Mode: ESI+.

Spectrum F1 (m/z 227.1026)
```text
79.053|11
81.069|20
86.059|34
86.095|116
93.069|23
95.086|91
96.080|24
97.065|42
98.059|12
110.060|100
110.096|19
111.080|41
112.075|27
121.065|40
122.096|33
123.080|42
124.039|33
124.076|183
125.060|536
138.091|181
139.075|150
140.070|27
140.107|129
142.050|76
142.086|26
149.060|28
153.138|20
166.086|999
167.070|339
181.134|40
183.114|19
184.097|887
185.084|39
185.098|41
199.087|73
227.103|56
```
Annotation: Likely formula C10H14N2O4 ([M+H]+, ion C10H15N2O4+). Retention time: 114 s.
Peak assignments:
  227.103 C10H15N2O4+ precursor
  184.097 C9H14NO3+ (loss of HNCO)
  167.070 C9H11O3+ (loss of CH4N2O)
  166.086 C9H12NO2+ (loss of CH3NO2)
  142.050 C6H8NO3+ (loss of C4H7NO)
  140.107 C8H14NO+ (loss of C2HNO3)
  139.075 C8H11O2+ (loss of C2H4N2O2)
  138.091 C8H12NO+ (loss of C2H3NO3)
  125.060 C7H9O2+
  124.076 C7H10NO+
  123.080 C8H11O+
  111.080 C7H11O+
  110.060 C6H8NO+
  97.065 C6H9O+
  95.086 C7H11+

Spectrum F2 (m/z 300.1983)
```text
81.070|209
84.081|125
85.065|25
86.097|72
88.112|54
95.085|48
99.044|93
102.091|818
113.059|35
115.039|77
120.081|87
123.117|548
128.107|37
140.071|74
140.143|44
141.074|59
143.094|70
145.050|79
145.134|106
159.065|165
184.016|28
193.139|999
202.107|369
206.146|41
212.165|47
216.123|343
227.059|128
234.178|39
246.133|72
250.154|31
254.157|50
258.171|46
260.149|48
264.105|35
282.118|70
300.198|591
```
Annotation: Fragments with one fitting formula: 140.071 C7H10NO2+, 123.117 C9H15+, 102.091 C5H12NO+, 99.044 C5H7O2+, 88.112 C5H14N+, 86.097 C5H12N+, 84.081 C5H10N+, 81.070 C6H9+. Retention time: 135 s.

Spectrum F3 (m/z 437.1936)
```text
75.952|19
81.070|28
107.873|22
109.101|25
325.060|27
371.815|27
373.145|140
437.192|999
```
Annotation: Composition C24H30NaO6+; not identified further. This ion alone may not settle the call. Retention time: 248 s.

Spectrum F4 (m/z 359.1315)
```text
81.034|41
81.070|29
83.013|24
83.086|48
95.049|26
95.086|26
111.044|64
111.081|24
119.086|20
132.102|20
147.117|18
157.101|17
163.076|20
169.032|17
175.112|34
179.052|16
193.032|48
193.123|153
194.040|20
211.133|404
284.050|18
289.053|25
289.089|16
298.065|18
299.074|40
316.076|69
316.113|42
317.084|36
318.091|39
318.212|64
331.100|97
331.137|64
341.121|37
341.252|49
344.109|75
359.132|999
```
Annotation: Precursor loses CO to 331.137, C2H4 to 331.100. Candidate ion formulas, none certain: C20H23O4S+ (91% of fragment height); C14H24NaO9+ (91% of fragment height). If right, neutral C20H22O4S, [M+H]+. Assuming C20H23O4S+: fragment formulas: 341.121 C20H21O3S+, 331.137 C19H23O3S+, 331.100 C18H19O4S+, 317.084 C17H17O4S+, 299.074 C17H15O3S+, 289.089 C16H17O3S+, 289.053 C15H13O4S+, 211.133 C12H19O3+, 193.123 C12H17O2+, 193.032 C10H9O2S+, 179.052 C10H11OS+, 175.112 C12H15O+, 169.032 C8H9O2S+, 163.076 C10H11O2+, 157.101 C12H13+, 147.117 C11H15+, 119.086 C9H11+, 111.081 C7H11O+, 111.044 C6H7O2+, 95.086 C7H11+, 95.049 C6H7O+, 83.086 C6H11+, 83.013 C4H3O2+, 81.070 C6H9+, 81.034 C5H5O+. Retention time: 315 s.

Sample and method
Sample origin: Homo sapiens
MS platform: Q Exactive
Extract: methanol-water (1:1)
Material: tooth powder
Clinical group: no disease reported
Method: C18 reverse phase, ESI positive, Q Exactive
Study: phase2 1000 teeth
Keywords: Teeth, Stains
Repository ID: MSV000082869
